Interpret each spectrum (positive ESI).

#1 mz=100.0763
w [<5%]: m/z 55.0187 [C3H3O+ (loss of C2H7N)], 56.0504 [C3H6N+ (loss of C2H4O)], 60.0452 [C2H6NO+ (loss of C3H4)], 71.0500, 72.0815 [C4H10N+ (loss of CO)], 73.0654, 82.0295, 84.0896
m [5-25%]: m/z 59.0500 [C3H7O+ (loss of C2H3N)], 72.0452 [C3H6NO+ (loss of C2H4)], 82.0658 [C5H8N+ (loss of H2O)], 83.0499 [C5H7O+ (loss of NH3)]
s [25-60%]: m/z 55.0551 [C4H7+ (loss of CH3NO)], 83.0862
vs [>60%]: m/z 100.0763 [C5H10NO+ precursor]
Annotation: The ion is C5H10NO+. RT = 0.1 min

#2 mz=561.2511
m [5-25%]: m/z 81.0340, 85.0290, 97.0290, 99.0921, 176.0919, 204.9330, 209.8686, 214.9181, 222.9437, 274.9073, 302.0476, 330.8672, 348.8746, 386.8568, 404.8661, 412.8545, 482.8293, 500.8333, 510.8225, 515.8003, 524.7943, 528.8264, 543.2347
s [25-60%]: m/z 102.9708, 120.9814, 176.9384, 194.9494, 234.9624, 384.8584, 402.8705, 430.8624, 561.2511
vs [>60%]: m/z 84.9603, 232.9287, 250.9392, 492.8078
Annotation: By mass alone: 99.0921 C5H11N2+, 97.0290 C5H5O2+, 85.0290 C4H5O2+, 81.0340 C5H5O+. RT = 0.6 min

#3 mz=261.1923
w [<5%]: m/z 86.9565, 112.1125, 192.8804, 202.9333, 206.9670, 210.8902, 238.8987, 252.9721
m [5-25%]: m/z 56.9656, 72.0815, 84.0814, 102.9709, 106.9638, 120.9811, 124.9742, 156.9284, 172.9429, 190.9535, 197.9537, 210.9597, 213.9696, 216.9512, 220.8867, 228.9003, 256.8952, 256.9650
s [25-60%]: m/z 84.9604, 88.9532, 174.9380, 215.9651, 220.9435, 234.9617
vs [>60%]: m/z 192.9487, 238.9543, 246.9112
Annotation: By mass alone: 84.0814 C5H10N+, 72.0815 C4H10N+. RT = 0.6 min

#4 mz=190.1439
w [<5%]: m/z 69.0341 [C4H5O+], 88.0477, 155.0897
m [5-25%]: m/z 60.0817 [C3H10N+], 71.0498 [C4H7O+], 71.0693, 84.0450 [C4H6NO+], 85.0291 [C4H5O2+], 85.0655 [C5H9O+], 86.0607 [C4H8NO+], 98.0606 [C5H8NO+ (loss of C4H12O2)], 104.0714 [C4H10NO2+ (loss of C5H10O)], 114.0916 [C6H12NO+ (loss of C3H8O2)], 116.0708 [C5H10NO2+ (loss of C4H10O)], 128.0708 [C6H10NO2+ (loss of C3H10O)], 128.0974, 130.0499, 131.0340, 131.0534, 131.0903, 144.1020 [C7H14NO2+ (loss of C2H6O)], 144.1134, 144.1384 [C8H18NO+ (loss of CH2O2)], 154.0866, 172.0970, 173.1004
s [25-60%]: m/z 70.0659 [C4H8N+], 84.0815 [C5H10N+], 112.0762 [C6H10NO+ (loss of C3H10O2)], 113.0795, 126.0918 [C7H12NO+ (loss of C2H8O2)]
vs [>60%]: m/z 85.0848, 87.0447 [C4H7O2+], 127.0952, 130.0867 [C6H12NO2+ (loss of C3H8O)], 190.1440 [C9H20NO3+ precursor]
Annotation: Likely formula C9H19NO3 ([M+H]+, ion C9H20NO3+). RT = 0.7 min

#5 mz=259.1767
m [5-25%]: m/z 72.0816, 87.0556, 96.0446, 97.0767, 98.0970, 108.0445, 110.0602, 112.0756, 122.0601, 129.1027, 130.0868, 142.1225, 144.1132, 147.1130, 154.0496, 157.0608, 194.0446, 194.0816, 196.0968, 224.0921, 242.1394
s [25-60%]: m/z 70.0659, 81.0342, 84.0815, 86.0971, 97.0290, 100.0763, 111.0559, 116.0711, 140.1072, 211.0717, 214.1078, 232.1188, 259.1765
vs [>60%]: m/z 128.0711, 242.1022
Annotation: By mass alone: 147.1130 C6H15N2O2+, 140.1072 C8H14NO+, 130.0868 C6H12NO2+, 129.1027 C6H13N2O+, 128.0711 C6H10NO2+, 116.0711 C5H10NO2+, 111.0559 C5H7N2O+, 110.0602 C6H8NO+, 108.0445 C6H6NO+, 100.0763 C5H10NO+, 98.0970 C6H12N+, 97.0767 C5H9N2+, 96.0446 C5H6NO+, 87.0556 C3H7N2O+, 86.0971 C5H12N+, 84.0815 C5H10N+, 70.0659 C4H8N+. Possible markers: 86.0971 (leucine or isoleucine immonium), 84.0815 (lysine or pipecolate immonium), 70.0659 (proline immonium). RT = 0.8 min

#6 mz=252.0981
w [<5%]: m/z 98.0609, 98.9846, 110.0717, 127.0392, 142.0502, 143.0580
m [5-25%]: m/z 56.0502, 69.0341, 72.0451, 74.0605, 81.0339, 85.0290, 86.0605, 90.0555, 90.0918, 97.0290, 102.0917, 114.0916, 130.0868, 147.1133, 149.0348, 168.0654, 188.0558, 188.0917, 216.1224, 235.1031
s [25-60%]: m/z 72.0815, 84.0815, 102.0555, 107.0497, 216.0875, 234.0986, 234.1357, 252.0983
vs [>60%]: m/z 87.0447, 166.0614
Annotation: Neutral losses: HCl to 216.1224. By mass alone: 166.0614 C7H8N3O2+, 149.0348 C7H5N2O2+, 130.0868 C6H12NO2+, 114.0916 C6H12NO+, 107.0497 C7H7O+, 102.0917 C5H12NO+, 102.0555 C4H8NO2+, 97.0290 C5H5O2+, 90.0918 C4H12NO+, 90.0555 C3H8NO2+, 87.0447 C4H7O2+, 86.0605 C4H8NO+, 85.0290 C4H5O2+, 84.0815 C5H10N+, 81.0339 C5H5O+, 74.0605 C3H8NO+, 72.0815 C4H10N+, 72.0451 C3H6NO+, 69.0341 C4H5O+, 56.0502 C3H6N+. Possible markers: 84.0815 (lysine or pipecolate immonium). RT = 0.8 min

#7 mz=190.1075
m [5-25%]: m/z 58.0660 [C3H8N+], 84.0450 [C4H6NO+], 85.0291 [C4H5O2+], 85.0655 [C5H9O+], 86.0606 [C4H8NO+], 88.0765 [C4H10NO+], 97.0293 [C5H5O2+ (loss of C3H11NO2)], 98.0607 [C5H8NO+ (loss of C3H8O3)], 98.0971 [C6H12N+ (loss of C2H4O4)], 100.0763 [C5H10NO+ (loss of C3H6O3)], 104.0708 [C4H10NO2+ (loss of C4H6O2)], 114.0916 [C6H12NO+ (loss of C2H4O3)], 116.0712 [C5H10NO2+ (loss of C3H6O2)], 128.0711 [C6H10NO2+ (loss of C2H6O2)], 130.0504 [C5H8NO3+ (loss of C3H8O)], 130.1060, 131.0341 [C5H7O4+ (loss of C3H9N)], 131.0538, 131.0902, 144.1387, 173.1011
s [25-60%]: m/z 60.0816 [C3H10N+], 70.0659 [C4H8N+], 71.0692, 85.0847, 87.0447 [C4H7O2+], 112.0762 [C6H10NO+ (loss of C2H6O3)], 130.0866 [C6H12NO2+ (loss of C2H4O2)], 144.1023 [C7H14NO2+ (loss of CH2O2)], 154.0866 [C8H12NO2+ (loss of 2 H2O)], 172.0971 [C8H14NO3+ (loss of H2O)]
vs [>60%]: m/z 84.0814 [C5H10N+], 113.0795, 126.0918 [C7H12NO+ (loss of CH2O2 + H2O)], 127.0953, 190.1074 [C8H16NO4+ precursor]
Annotation: The ion is C8H16NO4+. RT = 0.8 min

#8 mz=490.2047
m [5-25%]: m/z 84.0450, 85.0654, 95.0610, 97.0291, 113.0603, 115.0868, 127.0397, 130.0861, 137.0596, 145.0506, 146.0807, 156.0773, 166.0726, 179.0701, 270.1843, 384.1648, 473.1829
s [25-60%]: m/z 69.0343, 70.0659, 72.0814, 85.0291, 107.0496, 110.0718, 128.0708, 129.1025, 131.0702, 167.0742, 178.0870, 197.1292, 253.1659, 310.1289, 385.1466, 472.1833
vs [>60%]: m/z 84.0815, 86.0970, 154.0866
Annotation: By mass alone: 166.0726 C6H8N5O+, 156.0773 C6H10N3O2+, 154.0866 C8H12NO2+, 145.0506 C6H9O4+, 129.1025 C6H13N2O+, 128.0708 C6H10NO2+, 127.0397 C6H7O3+, 115.0868 C5H11N2O+, 113.0603 C6H9O2+, 110.0718 C5H8N3+, 107.0496 C7H7O+, 97.0291 C5H5O2+, 95.0610 C5H7N2+, 86.0970 C5H12N+, 85.0654 C5H9O+, 85.0291 C4H5O2+, 84.0815 C5H10N+, 84.0450 C4H6NO+, 72.0814 C4H10N+, 70.0659 C4H8N+, 69.0343 C4H5O+. Possible markers: 110.0718 (histidine immonium), 86.0970 (leucine or isoleucine immonium), 84.0815 (lysine or pipecolate immonium). RT = 1.0 min

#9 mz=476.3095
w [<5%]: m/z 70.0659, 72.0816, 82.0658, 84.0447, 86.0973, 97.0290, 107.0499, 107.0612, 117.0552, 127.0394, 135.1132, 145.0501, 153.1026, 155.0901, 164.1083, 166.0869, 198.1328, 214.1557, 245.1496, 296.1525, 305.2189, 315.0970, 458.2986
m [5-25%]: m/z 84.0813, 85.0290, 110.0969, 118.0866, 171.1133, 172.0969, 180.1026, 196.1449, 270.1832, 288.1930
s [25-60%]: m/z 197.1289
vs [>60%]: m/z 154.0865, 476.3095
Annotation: By mass alone: 171.1133 C8H15N2O2+, 154.0865 C8H12NO2+, 153.1026 C8H13N2O+, 118.0866 C5H12NO2+, 110.0969 C7H12N+, 85.0290 C4H5O2+, 84.0813 C5H10N+. RT = 1.1 min

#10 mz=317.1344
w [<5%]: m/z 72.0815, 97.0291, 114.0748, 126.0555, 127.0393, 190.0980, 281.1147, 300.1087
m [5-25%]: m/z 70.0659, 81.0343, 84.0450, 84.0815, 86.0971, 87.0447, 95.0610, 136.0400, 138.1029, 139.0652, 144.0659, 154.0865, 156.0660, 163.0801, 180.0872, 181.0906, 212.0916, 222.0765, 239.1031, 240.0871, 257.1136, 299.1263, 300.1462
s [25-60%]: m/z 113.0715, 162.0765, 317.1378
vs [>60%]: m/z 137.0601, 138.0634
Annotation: Neutral losses: C2H4O2 to 257.1136. By mass alone: 162.0765 C6H12NO4+, 156.0660 C7H10NO3+, 154.0865 C8H12NO2+, 144.0659 C6H10NO3+, 138.1029 C7H12N3+, 113.0715 C5H9N2O+, 95.0610 C5H7N2+, 87.0447 C4H7O2+, 86.0971 C5H12N+, 84.0815 C5H10N+, 84.0450 C4H6NO+, 81.0343 C5H5O+, 70.0659 C4H8N+. RT = 1.3 min

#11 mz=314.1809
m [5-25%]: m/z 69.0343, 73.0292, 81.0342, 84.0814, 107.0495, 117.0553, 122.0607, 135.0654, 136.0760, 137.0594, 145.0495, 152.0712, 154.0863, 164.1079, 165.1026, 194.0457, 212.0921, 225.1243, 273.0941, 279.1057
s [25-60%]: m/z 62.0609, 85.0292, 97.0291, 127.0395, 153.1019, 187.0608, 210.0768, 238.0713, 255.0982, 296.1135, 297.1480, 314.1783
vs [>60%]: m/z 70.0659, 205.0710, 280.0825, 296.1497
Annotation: By mass alone: 165.1026 C9H13N2O+, 164.1079 C10H14NO+, 152.0712 C8H10NO2+, 127.0395 C6H7O3+, 122.0607 C7H8NO+, 117.0553 C5H9O3+, 107.0495 C7H7O+, 97.0291 C5H5O2+, 85.0292 C4H5O2+, 84.0814 C5H10N+, 81.0342 C5H5O+, 73.0292 C3H5O2+, 70.0659 C4H8N+. Possible markers: 84.0814 (lysine or pipecolate immonium), 70.0659 (proline immonium). RT = 1.3 min

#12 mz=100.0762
w [<5%]: m/z 55.0188 [C3H3O+ (loss of C2H7N)], 57.0344 [C3H5O+ (loss of C2H5N)], 57.0707 [C4H9+ (loss of HNCO)], 58.0661 [C3H8N+ (loss of C2H2O)], 59.0500 [C3H7O+ (loss of C2H3N)], 60.0453 [C2H6NO+ (loss of C3H4)], 67.0425, 69.0343 [C4H5O+ (loss of CH5N)], 69.0707, 70.0376, 71.0136, 71.0499 [C4H7O+ (loss of CH3N)], 72.0816 [C4H10N+ (loss of CO)], 73.0656 [C4H9O+ (loss of HCN)], 80.0502, 82.0295, 83.0134, 83.0691, 83.0861, 84.0450 [C4H6NO+ (loss of CH4)]
m [5-25%]: m/z 55.0551 [C4H7+ (loss of CH3NO)], 56.0504 [C3H6N+ (loss of C2H4O)], 72.0452 [C3H6NO+ (loss of C2H4)], 73.0292, 82.0659 [C5H8N+ (loss of H2O)], 83.0499 [C5H7O+ (loss of NH3)]
vs [>60%]: m/z 100.0763 [C5H10NO+ precursor]
Annotation: Best ion formula, uncertain: C5H10NO+. Possibly formed in the source. RT = 1.3 min

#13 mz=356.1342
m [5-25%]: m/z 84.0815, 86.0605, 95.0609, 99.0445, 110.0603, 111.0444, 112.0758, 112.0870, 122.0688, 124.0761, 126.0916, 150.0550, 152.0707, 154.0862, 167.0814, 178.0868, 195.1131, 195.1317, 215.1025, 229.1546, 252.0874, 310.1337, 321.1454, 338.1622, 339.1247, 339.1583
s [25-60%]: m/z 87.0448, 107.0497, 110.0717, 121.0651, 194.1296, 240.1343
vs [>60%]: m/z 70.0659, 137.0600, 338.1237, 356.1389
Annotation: Neutral losses: H2O to 338.1237. By mass alone: 126.0916 C7H12NO+, 124.0761 C7H10NO+, 121.0651 C8H9O+, 112.0870 C5H10N3+, 112.0758 C6H10NO+, 111.0444 C6H7O2+, 110.0717 C5H8N3+, 110.0603 C6H8NO+, 107.0497 C7H7O+, 99.0445 C5H7O2+, 95.0609 C5H7N2+, 87.0448 C4H7O2+, 86.0605 C4H8NO+, 84.0815 C5H10N+, 70.0659 C4H8N+. Possible markers: 110.0717 (histidine immonium), 84.0815 (lysine or pipecolate immonium), 70.0659 (proline immonium). RT = 1.3 min

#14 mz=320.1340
m [5-25%]: m/z 56.0503 [C3H6N+], 69.0341 [C4H5O+], 72.0814 [C4H10N+], 81.0341 [C5H5O+], 86.0605 [C4H8NO+], 86.0970 [C5H12N+], 87.0445 [C4H7O2+], 93.0704 [C7H9+], 95.0498 [C6H7O+], 97.0289 [C5H5O2+], 98.0604 [C5H8NO+], 104.0713 [C4H10NO2+], 107.0493 [C7H7O+], 110.0602 [C6H8NO+], 112.0763 [C6H10NO+], 130.0864 [C6H12NO2+], 140.0708 [C7H10NO2+], 140.1072 [C8H14NO+], 158.0814 [C7H12NO3+], 172.0969 [C8H14NO3+], 201.1236, 204.0864, 231.1131, 247.9672, 274.0953, 275.0661, 302.1594, 303.0992, 303.1285
s [25-60%]: m/z 84.0815 [C5H10N+], 116.0711 [C5H10NO2+], 154.0867 [C8H12NO2+], 302.1236, 320.1322 [C13H22NO8+ precursor]
vs [>60%]: m/z 70.0659 [C4H8N+], 121.0653 [C8H9O+]
Annotation: Best ion formula, uncertain: C13H22NO8+. RT = 1.3 min

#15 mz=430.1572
w [<5%]: m/z 69.0344, 71.0499, 73.0292, 88.0764 [C4H10NO+], 97.0290, 114.0920, 122.0687, 127.0394 [C6H7O3+], 129.1028, 130.0867, 133.0500, 137.0667, 147.1130, 154.0861, 185.1656, 218.1503, 294.1548, 325.1142
m [5-25%]: m/z 72.0816 [C4H10N+], 84.0814 [C5H10N+], 85.0291 [C4H5O2+], 86.0971 [C5H12N+], 89.0604 [C4H9O2+], 107.0496 [C7H7O+], 121.0652 [C8H9O+], 132.1024 [C6H14NO2+], 138.0918 [C8H12NO+], 145.0499 [C6H9O4+], 163.0603 [C6H11O5+], 268.1045 [C10H14N5O4+], 430.1571 [C16H24N5O9+ precursor]
vs [>60%]: m/z 136.0621 [C5H6N5+]
Annotation: Best ion formula, uncertain: C16H24N5O9+. RT = 1.3 min.
Possible structures for C16H23N5O9 [M+H]+ (probability): Nc1ncnc2c1ncn2C1OC(CO)C(OC2OC(CO)C(O)C(O)C2O)C1O, p=0.08 | Nc1ncnc2c1ncn2C1OC(COC2OC(CO)C(O)C(O)C2O)C(O)C1O (in silico), p=0.03 | none of these, p=0.89

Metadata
Sample origin: Cyrtopodium glutiniferum
Acquired on: Q Exactive Plus
Study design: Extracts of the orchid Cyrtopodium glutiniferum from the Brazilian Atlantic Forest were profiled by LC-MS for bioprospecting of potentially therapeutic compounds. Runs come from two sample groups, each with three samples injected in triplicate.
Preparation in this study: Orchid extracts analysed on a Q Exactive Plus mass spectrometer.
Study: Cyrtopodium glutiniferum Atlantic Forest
